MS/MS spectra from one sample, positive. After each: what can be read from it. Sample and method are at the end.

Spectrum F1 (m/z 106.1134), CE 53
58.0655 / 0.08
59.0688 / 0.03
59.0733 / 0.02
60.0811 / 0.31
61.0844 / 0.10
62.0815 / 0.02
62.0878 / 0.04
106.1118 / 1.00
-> No formula scored well. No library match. Retention 8.5 min.

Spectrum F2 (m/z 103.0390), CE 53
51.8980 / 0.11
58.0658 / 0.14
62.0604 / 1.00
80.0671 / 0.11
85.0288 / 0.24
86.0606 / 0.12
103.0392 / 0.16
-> The ion is C4H7O3+. A better scan would help confirm this. Much of the strong signal is not assigned to this ion. Retention 10.6 min.

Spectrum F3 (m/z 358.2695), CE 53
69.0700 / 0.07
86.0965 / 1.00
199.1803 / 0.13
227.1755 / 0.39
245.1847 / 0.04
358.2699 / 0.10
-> C18H36N3O4+; most likely C18H35N3O4 as [M+H]+. No structure assigned. Retention 6.8 min.
Possible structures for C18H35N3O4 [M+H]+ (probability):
- Leu-leu-leu, CC(C)CC(N)C(=O)NC(CC(C)C)C(=O)NC(CC(C)C)C(=O)O 15%
- Ile-Ile-Ile, CCC(C)C(N)C(=O)NC(C(=O)NC(C(=O)O)C(C)CC)C(C)CC 4%
- other 81%
Assigned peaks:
- 69.0700 C5H9+
- 86.0965 C5H12N+
- 199.1803 C11H23N2O+
- 227.1755 C12H23N2O2+
- 358.2699 C18H36N3O4+ (precursor)

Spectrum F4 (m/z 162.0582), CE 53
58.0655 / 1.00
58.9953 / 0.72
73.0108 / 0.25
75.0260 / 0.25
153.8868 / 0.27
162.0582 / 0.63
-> Tentative composition C6H12NO2S+. Class: Carboxylic acids and derivatives. Retention 5.7 min.
Possible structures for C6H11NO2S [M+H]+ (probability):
- CC1(C)NC(C(=O)O)CS1 38%
- other 62%
Assigned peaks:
- 58.0655 C3H8N+
- 58.9953 C2H3S+
- 73.0108 C3H5S+ (C3H7NO2 lost)
- 75.0260 C3H7S+ (C3H5NO2 lost)
- 162.0582 C6H12NO2S+ (precursor)

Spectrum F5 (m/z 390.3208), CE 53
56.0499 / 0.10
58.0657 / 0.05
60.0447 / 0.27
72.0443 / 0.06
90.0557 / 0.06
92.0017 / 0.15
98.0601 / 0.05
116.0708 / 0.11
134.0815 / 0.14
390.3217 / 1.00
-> Small ions: 134.0815 C5H12NO3+, 116.0708 C5H10NO2+, 98.0601 C5H8NO+, 72.0443 C3H6NO+, 60.0447 C2H6NO+, 56.0499 C3H6N+. No formula scored well. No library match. Retention 4.9 min.

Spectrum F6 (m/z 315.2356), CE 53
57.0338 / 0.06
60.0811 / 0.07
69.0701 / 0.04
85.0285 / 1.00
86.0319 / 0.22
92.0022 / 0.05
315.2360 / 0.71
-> The ion is C17H32NO4+. The selected precursor is its M+1 isotope peak. Retention 6.1 min.

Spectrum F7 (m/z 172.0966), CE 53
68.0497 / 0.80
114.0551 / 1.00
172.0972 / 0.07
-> C8H14NO3+; most likely C8H13NO3 as [M+H]+. No structure assigned. Class: Carboxylic acids and derivatives. Retention 9.2 min.
Possible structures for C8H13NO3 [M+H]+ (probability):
- CC(=O)CC1CCC(C(=O)O)N1 (in silico) 22%
- other 78%
Assigned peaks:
- 68.0497 C4H6N+
- 114.0551 C5H8NO2+ (C3H6O lost)
- 172.0972 C8H14NO3+ (precursor)

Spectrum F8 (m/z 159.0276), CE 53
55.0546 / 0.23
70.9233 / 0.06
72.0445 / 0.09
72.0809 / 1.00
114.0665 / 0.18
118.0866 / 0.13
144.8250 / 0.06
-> The ion is C5H4N4NaO+. This ion alone may not settle the call. Much of the strong signal is not assigned to this ion. Retention 4.5 min.

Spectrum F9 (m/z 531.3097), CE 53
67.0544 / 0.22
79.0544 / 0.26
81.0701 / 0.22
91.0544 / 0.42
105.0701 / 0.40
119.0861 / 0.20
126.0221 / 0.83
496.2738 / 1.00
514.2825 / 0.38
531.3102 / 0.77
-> Tentative composition C26H47N2O7S+. This spectrum alone may not be enough to confirm it. Retention 3.8 min.
Possible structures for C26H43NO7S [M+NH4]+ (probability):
- CC(CCC(=O)NCCS(=O)(=O)O)C1CCC2C3C(=O)C(O)C4CC(O)CCC4(C)C3CCC12C (in silico) 10%
- 7-oxo-taurodeoxycholate, CC(CCC(=O)NCCS(=O)(=O)O)C1CCC2C3C(=O)CC4CC(O)CCC4(C)C3CC(O)C12C 10%
- other 80%
Assigned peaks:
- 67.0544 C5H7+
- 79.0544 C6H7+
- 81.0701 C6H9+
- 91.0544 C7H7+
- 105.0701 C8H9+
- 119.0861 C9H11+
- 126.0221 C2H8NO3S+
- 496.2738 C26H42NO6S+ (H2O + NH3 lost)
- 514.2825 C26H44NO7S+ (NH3 lost)
- 531.3102 C26H47N2O7S+ (precursor)

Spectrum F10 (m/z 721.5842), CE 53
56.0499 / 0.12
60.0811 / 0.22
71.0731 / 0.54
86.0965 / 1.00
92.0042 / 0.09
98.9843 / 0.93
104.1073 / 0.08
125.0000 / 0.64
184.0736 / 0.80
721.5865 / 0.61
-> Formula candidates: C39H82N2O7P+ (score 0.55, explains 87%). Assuming C39H82N2O7P+: main product ions: 184.0736 C5H15NO4P+, 125.0000 C2H6O4P+, 104.1073 C5H14NO+, 98.9843 H4O4P+, 86.0965 C5H12N+, 60.0811 C3H10N+, 56.0499 C3H6N+. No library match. Retention 8.8 min.

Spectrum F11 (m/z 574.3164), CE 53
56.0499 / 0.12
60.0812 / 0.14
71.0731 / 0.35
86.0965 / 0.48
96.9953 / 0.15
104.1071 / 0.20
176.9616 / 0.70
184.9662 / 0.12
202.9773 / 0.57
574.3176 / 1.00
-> Small ions: 104.1071 C5H14NO+, 86.0965 C5H12N+, 60.0812 C3H10N+, 56.0499 C3H6N+. Commonly read as 104.1071 (choline), 86.0965 (leucine or isoleucine immonium), though other structures fit. No formula scored well. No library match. Retention 9.2 min.

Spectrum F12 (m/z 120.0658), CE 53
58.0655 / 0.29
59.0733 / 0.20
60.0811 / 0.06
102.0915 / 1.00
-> C4H10NO3+; most likely C4H9NO3 as [M+H]+. No structure assigned. The spectrum may be mixed. Retention 9.4 min.

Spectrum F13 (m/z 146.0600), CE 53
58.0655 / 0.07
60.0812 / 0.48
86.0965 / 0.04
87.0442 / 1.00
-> Tentative composition C9H8NO+. Possibly formed in the source. Much of the strong signal is not assigned to this ion. The spectrum may be mixed. Retention 8.9 min.

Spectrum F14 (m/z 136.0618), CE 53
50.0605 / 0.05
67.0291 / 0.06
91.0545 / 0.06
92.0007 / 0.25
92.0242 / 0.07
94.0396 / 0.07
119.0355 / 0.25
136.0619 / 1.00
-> The ion is C5H6N5+. Class: Imidazopyrimidines. Retention 6.0 min.
Assigned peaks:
- 67.0291 C3H3N2+ (C2H3N3 lost)
- 92.0242 C4H2N3+ (CH4N2 lost)
- 94.0396 C4H4N3+ (CH2N2 lost)
- 119.0355 C5H3N4+ (NH3 lost)
- 136.0619 C5H6N5+ (precursor)

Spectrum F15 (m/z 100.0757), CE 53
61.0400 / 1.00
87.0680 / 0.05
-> The ion is C5H10NO+. Much of the strong signal is not assigned to this ion. Retention 3.7 min.

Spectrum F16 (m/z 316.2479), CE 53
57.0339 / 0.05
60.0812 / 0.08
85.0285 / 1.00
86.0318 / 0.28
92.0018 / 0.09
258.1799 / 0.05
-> Formula candidates: C17H34NO4+ (score 0.84, explains 48%). Assuming C17H34NO4+: fragments: 85.0285 C4H5O2+, 60.0812 C3H10N+, 57.0339 C3H5O+. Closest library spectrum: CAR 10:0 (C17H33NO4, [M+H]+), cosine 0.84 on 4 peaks; too weak to name it. Retention 6.1 min.

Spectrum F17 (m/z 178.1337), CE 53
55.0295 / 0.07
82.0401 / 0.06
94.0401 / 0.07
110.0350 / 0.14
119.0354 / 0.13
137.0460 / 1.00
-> Small ions: 94.0401 C4H4N3+, 82.0401 C3H4N3+, 55.0295 C2H3N2+. No formula scored well. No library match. The spectrum may be mixed. Retention 4.6 min.

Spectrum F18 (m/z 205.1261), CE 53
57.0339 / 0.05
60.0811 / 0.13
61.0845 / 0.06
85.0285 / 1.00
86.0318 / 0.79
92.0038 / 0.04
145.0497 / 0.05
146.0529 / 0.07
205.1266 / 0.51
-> The ion is C9H18NO4+. Class: Carboxylic acids and derivatives. The selected precursor is its M+1 isotope peak. Retention 8.4 min.

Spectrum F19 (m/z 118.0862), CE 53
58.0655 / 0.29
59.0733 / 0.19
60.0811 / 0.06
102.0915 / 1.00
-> The ion is C5H12NO2+. Retention 9.1 min.

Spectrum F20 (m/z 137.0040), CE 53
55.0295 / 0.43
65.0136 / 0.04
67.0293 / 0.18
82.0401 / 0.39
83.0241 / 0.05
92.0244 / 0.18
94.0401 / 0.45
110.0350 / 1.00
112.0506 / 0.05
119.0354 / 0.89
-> Small ions: 92.0244 C4H2N3+. No formula scored well. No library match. The spectrum may be mixed. Retention 4.5 min.

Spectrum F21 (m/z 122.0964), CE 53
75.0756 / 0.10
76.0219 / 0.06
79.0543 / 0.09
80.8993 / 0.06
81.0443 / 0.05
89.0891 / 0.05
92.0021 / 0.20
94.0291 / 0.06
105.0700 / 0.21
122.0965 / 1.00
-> The ion is C8H12N+. Retention 6.1 min.

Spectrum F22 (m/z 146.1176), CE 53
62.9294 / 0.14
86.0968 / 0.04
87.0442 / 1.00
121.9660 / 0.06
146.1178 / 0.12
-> [M]+ of C7H16NO2; a weak lead is Acetylcholine, CC(=O)OCC[N+](C)(C)C or something close to it. Retention 6.3 min.
Possible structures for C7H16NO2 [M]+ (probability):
- Acetylcholine, CC(=O)OCC[N+](C)(C)C 49%
- other 51%
Assigned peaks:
- 86.0968 C5H12N+ (C2H4O2 lost)
- 87.0442 C4H7O2+ (C3H9N lost)
- 146.1178 C7H16NO2+ (precursor)

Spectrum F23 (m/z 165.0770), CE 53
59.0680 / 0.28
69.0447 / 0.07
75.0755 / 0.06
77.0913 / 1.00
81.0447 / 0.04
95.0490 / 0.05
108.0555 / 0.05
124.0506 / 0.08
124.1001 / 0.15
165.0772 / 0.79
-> C7H9N4O+; most likely C7H8N4O as [M+H]+. No structure assigned. Much of the strong signal is not assigned to this ion. Retention 10.2 min.

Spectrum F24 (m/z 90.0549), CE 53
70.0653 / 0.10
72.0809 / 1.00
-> The ion is C3H8NO2+. Much of the strong signal is not assigned to this ion. The spectrum may be mixed. Retention 7.8 min.

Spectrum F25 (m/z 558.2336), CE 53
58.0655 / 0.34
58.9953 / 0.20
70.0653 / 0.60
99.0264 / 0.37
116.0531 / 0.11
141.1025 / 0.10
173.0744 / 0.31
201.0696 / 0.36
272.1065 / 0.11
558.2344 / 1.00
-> Small ions: 141.1025 C7H13N2O+, 70.0653 C4H8N+, 58.0655 C3H8N+. Commonly read as 70.0653 (proline immonium), though other structures fit. No formula scored well. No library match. Retention 7.2 min.

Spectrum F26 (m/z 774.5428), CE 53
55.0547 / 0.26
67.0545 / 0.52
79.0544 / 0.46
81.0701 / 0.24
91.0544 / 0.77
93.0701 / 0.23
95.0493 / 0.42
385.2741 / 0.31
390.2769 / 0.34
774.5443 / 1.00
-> Probably PE O-40:8, C45H76NO7P, as [M+H]+. Retention 6.4 min.
Assigned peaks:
- 55.0547 C4H7+
- 67.0545 C5H7+
- 79.0544 C6H7+
- 81.0701 C6H9+
- 91.0544 C7H7+
- 93.0701 C7H9+
- 95.0493 C6H7O+
- 385.2741 C25H37O3+
- 390.2769 C20H41NO4P+
- 774.5443 C45H77NO7P+ (precursor)

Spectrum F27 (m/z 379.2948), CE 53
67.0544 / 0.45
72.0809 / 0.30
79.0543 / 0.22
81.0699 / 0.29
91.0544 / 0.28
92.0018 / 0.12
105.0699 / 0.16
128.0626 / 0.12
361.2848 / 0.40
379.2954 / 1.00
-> Mass differences fit H2O to 361.2848. Formula candidates: C22H39N2O3+ (score 0.90, explains 85%). The first would be C22H38N2O3 as [M+H]+. Assuming C22H39N2O3+: assigned ions: 361.2848 C22H37N2O2+, 105.0699 C8H9+, 91.0544 C7H7+, 81.0699 C6H9+, 79.0543 C6H7+, 72.0809 C4H10N+, 67.0544 C5H7+. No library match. Retention 7.2 min.

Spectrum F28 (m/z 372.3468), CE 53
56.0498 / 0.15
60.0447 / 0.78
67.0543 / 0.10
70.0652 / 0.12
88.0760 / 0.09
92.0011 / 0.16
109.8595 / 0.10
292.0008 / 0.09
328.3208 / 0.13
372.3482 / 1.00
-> Tentative composition C22H46NO3+. Retention 4.1 min.
Assigned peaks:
- 56.0498 C3H6N+
- 60.0447 C2H6NO+
- 67.0543 C5H7+
- 70.0652 C4H8N+
- 88.0760 C4H10NO+
- 328.3208 C20H42NO2+ (C2H4O lost)
- 372.3482 C22H46NO3+ (precursor)

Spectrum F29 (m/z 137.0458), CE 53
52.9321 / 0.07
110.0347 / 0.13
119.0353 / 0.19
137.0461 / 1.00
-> [M+H]+ of C5H4N4O; a weak lead is Allopurinol, Oc1ncnc2n[nH]cc12 or something close to it. Retention 4.1 min.
Possible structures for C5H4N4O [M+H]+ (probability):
- Allopurinol, Oc1ncnc2n[nH]cc12 48%
- Hypoxanthine, Oc1ncnc2nc[nH]c12 8%
- 9-hydroxypurine, On1cnc2cncnc21 6%
- other 38%
Assigned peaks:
- 110.0347 C4H4N3O+ (HCN lost)
- 119.0353 C5H3N4+ (H2O lost)
- 137.0461 C5H5N4O+ (precursor)

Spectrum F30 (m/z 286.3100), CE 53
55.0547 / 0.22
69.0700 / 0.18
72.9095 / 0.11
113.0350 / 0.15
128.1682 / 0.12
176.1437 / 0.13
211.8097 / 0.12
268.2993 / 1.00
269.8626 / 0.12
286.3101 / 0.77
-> C18H40NO+; most likely C18H39NO as [M+H]+. No structure assigned. Retention 5.3 min.
Assigned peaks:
- 55.0547 C4H7+
- 69.0700 C5H9+
- 268.2993 C18H38N+ (H2O lost)
- 286.3101 C18H40NO+ (precursor)

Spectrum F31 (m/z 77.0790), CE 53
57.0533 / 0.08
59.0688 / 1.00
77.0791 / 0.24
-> The ion is C3H10NO+. The selected precursor is its M+1 isotope peak. Retention 9.8 min.

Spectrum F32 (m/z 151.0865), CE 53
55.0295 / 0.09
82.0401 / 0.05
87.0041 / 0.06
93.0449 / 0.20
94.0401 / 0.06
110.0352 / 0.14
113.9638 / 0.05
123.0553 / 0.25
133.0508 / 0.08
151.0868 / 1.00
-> Tentative composition C8H11N2O+. The spectrum may be mixed. Retention 7.5 min.
Assigned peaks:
- 55.0295 C2H3N2+ (C6H8O lost)
- 93.0449 C5H5N2+ (C3H6O lost)
- 123.0553 C6H7N2O+ (C2H4 lost)
- 151.0868 C8H11N2O+ (precursor)

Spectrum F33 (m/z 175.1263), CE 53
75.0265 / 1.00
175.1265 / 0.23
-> C8H19N2S+; most likely C8H18N2S as [M+H]+. No structure assigned. Retention 4.0 min.
Assigned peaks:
- 75.0265 C3H7S+
- 175.1265 C8H19N2S+ (precursor)

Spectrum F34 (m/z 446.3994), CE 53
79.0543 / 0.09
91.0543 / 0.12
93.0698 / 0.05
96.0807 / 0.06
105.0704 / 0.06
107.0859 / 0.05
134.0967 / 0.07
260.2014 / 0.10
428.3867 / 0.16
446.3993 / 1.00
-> Small ions: 134.0967 C9H12N+, 107.0859 C8H11+, 105.0704 C8H9+, 96.0807 C6H10N+, 93.0698 C7H9+, 91.0543 C7H7+, 79.0543 C6H7+. Commonly read as 91.0543 (benzyl or tropylium), though other structures fit. No formula scored well. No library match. Retention 4.4 min.

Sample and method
Source: Mus musculus
Mass spectrometer: Thermo Q Exactive Orbitrap
Preparation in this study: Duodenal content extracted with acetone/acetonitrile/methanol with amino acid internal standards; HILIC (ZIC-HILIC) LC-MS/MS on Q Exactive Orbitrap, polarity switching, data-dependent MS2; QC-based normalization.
Material: duodenum intestinal content
Time: 4 h after injection
Treatment: intracerebroventricular leptin
Dose: 3 µg per mouse
Sample: sample source: Intestinal content
Dataset: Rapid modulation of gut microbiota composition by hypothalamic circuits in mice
